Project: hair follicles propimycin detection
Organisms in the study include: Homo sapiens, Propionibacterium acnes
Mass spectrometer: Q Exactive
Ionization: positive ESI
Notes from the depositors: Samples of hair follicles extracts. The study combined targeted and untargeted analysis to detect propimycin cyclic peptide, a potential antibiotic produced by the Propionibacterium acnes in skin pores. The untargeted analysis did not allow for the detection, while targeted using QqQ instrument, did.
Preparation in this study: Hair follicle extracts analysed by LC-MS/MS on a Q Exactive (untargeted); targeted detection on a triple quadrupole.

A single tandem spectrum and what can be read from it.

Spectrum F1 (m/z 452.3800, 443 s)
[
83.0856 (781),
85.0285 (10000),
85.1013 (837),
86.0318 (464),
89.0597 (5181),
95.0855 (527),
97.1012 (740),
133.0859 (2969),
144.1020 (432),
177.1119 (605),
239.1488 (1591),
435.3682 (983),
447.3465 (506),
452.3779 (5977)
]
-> Small ions: 97.1012 C7H13+, 95.0855 C7H11+, 89.0597 C4H9O2+, 85.1013 C6H13+, 85.0285 C4H5O2+, 83.0856 C6H11+.
